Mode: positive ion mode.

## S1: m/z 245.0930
{125.0695; 18 (C6H9N2O+) | 126.0713; 2 | 127.0490; 6 (C5H7N2O2+) | 153.0998; 5 | 181.0951; 100 (C9H13N2O2+ (CH4OS lost)) | 182.0991; 12 | 227.0326; 3}
Interpretation: Tentatively Cyclo(L-Pro-OMet), C[S+]([O-])CCC1NC(=O)C2CCCN2C1=O or a related isomer (C10H16N2O3S, [M+H]+). Class: Carboxylic acids and derivatives. Confidence 0.61. RT = 7.9 min.
Ranked candidates for C10H16N2O3S [M+H]+: Cyclo(L-Pro-OMet), C[S+]([O-])CCC1NC(=O)C2CCCN2C1=O: 61%; none of these: 39%

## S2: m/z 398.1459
{115.9571; 10 | 130.0622; 12 (C4H8N3O2+) | 136.0605; 19 | 181.0475; 4 | 182.0473; 100 | 183.0489; 8 | 184.0444; 4 | 189.0359; 11 (C11H9OS+) | 197.0044; 5 | 231.0672; 5 | 248.0956; 14 | 253.9975; 11 (C7H4N5O4S+) | 266.1046; 62 | 267.1099; 11 | 268.1039; 6 (C10H14N5O4+) | 281.0287; 4 | 285.1104; 4 | 398.1493; 10 (C16H24N5O5S+ precursor)}
Interpretation: Best ion formula, uncertain: C16H24N5O5S+. Confidence 0.58. RT = 8.9 min.
Ranked candidates for C16H23N5O5S [M+H]+: 2-Methylthioribosyl-trans-zeatin, CSc1nc(NCC=C(C)CO)c2ncn(C3OC(CO)C(O)C3O)c2n1: 39%; none of these: 61%

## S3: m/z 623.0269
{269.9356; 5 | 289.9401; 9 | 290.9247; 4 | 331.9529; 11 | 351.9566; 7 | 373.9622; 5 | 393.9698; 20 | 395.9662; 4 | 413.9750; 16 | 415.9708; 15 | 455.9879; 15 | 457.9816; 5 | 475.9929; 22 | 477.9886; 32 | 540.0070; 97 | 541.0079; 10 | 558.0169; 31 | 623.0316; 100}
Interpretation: Reads as inorganic or metal-containing ion. Confidence 0.80. RT = 9.0 min

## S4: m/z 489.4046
{96.0879; 4 | 107.0109; 4 | 109.1086; 6 | 123.0428; 4 (C7H7O2+) | 148.0498; 6 | 188.0488; 5 | 234.1306; 5 | 256.0523; 5 | 263.0398; 5 | 300.9253; 4 | 323.1770; 5 | 375.6923; 4 | 398.1021; 4 | 426.3299; 10 | 444.3493; 100 (C28H46NO3+ (C2H7N lost)) | 445.3527; 47 | 446.3525; 23 | 474.9124; 4}
Interpretation: Best ion formula, uncertain: C30H53N2O3+. Confidence 0.53. RT = 9.5 min

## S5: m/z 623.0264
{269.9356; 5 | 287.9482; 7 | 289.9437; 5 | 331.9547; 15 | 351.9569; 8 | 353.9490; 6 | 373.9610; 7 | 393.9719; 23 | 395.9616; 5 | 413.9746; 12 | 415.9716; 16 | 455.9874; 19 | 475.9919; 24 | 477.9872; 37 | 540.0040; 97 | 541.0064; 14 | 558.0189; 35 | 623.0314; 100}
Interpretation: Reads as inorganic or metal-containing ion. Confidence 0.80. RT = 10.1 min

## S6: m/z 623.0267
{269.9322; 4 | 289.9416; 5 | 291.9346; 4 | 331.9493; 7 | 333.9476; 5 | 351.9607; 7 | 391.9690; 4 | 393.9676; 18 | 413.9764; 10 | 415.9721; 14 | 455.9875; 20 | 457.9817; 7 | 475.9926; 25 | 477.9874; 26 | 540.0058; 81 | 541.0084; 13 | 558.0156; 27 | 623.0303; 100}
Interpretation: Reads as inorganic or metal-containing ion. Confidence 0.80. RT = 10.6 min

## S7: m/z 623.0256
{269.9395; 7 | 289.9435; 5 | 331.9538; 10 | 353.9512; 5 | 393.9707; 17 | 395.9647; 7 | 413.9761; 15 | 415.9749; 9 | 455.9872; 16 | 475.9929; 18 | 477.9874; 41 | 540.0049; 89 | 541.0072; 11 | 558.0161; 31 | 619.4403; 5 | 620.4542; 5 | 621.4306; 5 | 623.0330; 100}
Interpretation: Reads as inorganic or metal-containing ion. Confidence 0.80. RT = 11.6 min

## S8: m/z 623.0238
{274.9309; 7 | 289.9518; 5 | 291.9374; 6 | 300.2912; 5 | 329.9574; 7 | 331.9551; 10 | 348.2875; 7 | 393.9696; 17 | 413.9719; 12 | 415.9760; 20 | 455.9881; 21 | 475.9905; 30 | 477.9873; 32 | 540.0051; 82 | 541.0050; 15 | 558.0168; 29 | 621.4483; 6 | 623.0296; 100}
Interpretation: Reads as inorganic or metal-containing ion. Confidence 0.80. RT = 12.2 min

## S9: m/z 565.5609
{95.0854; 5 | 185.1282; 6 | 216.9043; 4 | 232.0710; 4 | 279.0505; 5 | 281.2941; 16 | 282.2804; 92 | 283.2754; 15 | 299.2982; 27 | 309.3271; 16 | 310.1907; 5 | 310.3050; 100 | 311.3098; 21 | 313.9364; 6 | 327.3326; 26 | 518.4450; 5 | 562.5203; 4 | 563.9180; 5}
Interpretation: Ion formula C36H73N2O2+; adduct and structure open. Much of the strong signal is not assigned to this ion. RT = 12.8 min

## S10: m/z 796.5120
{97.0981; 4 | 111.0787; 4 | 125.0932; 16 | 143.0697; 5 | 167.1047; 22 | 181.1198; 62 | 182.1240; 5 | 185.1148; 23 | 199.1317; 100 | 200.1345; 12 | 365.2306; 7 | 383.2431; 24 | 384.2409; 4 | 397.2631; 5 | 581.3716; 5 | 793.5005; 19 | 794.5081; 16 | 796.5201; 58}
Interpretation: Best ion formula, uncertain: C43H74NO12+. RT = 13.1 min

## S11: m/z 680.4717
{383.1408; 6 (C22H24O4P+) | 439.2048; 22 (C26H32O4P+) | 440.2039; 6 | 495.2624; 96 (C30H40O4P+) | 496.2652; 36 | 497.2680; 5 | 551.3278; 100 (C34H48O4P+) | 552.3307; 28 | 553.3387; 7 (C34H50O4P+) | 607.3913; 79 (C38H56O4P+ (C4H11N lost)) | 608.3926; 23 | 609.3859; 9 | 663.4513; 33 (C42H64O4P+ (NH3 lost)) | 664.4561; 21 (C41H63NO4P+ (CH4 lost)) | 665.4653; 6 | 677.4651; 5 | 677.5125; 4 | 678.4280; 5}
Interpretation: Best ion formula, uncertain: C42H67NO4P+. Confidence 0.63. RT = 13.6 min

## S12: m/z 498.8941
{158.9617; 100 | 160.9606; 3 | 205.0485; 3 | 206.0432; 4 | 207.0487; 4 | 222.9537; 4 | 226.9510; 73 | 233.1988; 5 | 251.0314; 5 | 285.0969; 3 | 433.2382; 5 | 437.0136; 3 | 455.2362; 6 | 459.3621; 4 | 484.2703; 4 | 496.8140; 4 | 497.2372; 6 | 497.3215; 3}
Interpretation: Reads as inorganic or metal-containing ion. This scan alone may not settle the call. Confidence 0.59. RT = 14.2 min

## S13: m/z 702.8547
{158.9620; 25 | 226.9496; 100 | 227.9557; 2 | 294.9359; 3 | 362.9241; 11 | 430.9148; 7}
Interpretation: Probably not a sample metabolite as such: salt cluster ion, C7H14O21P2Na9+. This scan alone may not settle the call. Confidence 0.74. RT = 14.2 min

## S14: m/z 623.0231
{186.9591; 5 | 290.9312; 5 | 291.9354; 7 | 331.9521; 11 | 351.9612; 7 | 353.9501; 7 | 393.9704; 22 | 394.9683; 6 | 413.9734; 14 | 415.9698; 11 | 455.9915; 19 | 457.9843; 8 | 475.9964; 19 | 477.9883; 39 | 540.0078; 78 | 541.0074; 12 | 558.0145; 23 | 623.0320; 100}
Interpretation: Reads as inorganic or metal-containing ion. Confidence 0.80. RT = 14.4 min

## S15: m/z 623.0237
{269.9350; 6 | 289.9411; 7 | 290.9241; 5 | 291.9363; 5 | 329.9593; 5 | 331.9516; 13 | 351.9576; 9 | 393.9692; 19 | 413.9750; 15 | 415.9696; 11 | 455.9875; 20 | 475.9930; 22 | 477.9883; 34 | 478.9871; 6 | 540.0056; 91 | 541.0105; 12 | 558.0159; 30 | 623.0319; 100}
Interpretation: Reads as inorganic or metal-containing ion. Confidence 0.80. RT = 15.1 min

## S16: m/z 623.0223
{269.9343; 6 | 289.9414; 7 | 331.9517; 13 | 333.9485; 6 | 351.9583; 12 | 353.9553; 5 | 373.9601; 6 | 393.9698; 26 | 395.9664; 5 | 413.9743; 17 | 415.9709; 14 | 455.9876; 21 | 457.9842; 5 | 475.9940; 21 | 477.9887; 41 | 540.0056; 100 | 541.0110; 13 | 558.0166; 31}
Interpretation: Reads as inorganic or metal-containing ion. Confidence 0.80. RT = 16.1 min

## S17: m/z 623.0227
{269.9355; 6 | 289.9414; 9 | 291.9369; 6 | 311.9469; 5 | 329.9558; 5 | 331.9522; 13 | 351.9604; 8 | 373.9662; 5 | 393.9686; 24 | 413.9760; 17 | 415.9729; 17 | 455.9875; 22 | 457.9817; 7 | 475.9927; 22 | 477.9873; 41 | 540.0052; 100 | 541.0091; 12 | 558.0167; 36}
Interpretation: Reads as inorganic or metal-containing ion. Confidence 0.80. RT = 16.7 min

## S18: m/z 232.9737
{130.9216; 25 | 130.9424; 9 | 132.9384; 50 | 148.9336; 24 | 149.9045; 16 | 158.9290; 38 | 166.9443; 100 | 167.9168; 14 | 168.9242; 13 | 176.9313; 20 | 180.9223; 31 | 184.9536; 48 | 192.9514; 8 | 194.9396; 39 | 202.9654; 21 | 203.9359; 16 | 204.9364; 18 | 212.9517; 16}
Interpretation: Reads as inorganic or metal-containing ion. Confidence 0.80. RT = 16.9 min

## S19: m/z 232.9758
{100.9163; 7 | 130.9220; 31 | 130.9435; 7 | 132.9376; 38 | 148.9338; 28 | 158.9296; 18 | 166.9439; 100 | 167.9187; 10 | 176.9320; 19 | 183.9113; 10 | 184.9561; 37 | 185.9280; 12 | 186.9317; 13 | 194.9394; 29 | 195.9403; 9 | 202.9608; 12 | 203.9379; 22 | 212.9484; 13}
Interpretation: Reads as inorganic or metal-containing ion. Confidence 0.80. RT = 17.5 min

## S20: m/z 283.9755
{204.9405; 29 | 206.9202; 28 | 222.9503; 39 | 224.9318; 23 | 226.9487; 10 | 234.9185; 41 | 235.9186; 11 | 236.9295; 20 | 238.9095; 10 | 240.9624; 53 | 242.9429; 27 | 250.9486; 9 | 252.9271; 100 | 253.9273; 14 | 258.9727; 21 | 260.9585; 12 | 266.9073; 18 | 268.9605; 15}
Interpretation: Reads as inorganic or metal-containing ion. Confidence 0.80. RT = 18.0 min

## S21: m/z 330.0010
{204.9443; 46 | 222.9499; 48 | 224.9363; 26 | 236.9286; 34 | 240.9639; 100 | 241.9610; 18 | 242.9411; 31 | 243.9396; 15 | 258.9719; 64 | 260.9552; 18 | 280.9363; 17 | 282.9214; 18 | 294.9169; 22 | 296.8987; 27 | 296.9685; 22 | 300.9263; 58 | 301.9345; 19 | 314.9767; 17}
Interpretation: Reads as inorganic or metal-containing ion. Confidence 0.80. RT = 18.0 min

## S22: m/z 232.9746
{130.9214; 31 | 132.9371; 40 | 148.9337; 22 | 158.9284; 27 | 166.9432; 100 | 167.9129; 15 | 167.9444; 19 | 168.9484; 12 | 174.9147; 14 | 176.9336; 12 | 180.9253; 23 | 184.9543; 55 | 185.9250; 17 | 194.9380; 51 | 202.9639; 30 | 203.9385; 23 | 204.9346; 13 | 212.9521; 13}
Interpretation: Reads as inorganic or metal-containing ion. Confidence 0.80. RT = 18.0 min

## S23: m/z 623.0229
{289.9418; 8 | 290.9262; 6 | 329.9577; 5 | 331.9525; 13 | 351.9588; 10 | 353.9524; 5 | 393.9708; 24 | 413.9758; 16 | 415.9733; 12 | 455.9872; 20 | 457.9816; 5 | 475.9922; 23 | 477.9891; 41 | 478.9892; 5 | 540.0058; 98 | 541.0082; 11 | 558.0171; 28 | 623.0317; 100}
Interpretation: Reads as inorganic or metal-containing ion. Confidence 0.80. RT = 18.2 min

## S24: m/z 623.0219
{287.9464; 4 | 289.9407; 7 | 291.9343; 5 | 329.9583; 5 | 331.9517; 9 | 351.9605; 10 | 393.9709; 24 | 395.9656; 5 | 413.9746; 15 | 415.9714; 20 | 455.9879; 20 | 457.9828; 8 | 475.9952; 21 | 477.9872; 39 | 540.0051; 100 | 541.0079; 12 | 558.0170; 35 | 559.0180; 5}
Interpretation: Reads as inorganic or metal-containing ion. Confidence 0.80. RT = 18.8 min

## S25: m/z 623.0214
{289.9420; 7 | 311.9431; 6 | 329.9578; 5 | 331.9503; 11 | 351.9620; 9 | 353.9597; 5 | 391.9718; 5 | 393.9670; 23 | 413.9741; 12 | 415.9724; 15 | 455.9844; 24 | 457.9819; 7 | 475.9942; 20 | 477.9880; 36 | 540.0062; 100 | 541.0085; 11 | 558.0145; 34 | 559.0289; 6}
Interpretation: Reads as inorganic or metal-containing ion. Confidence 0.80. RT = 19.9 min

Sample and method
Sample origin: Pseudoalteromonas sp. with Candida albicans
Instrument: maXis
Treatment: co-culture with Candida albicans
Strain: CO348
Medium: M1 agar
Extract: ethyl acetate
Project: Pseudoalteromonas sp. genome mining.
Keywords: Pseudoalteromonas PKS NRPS
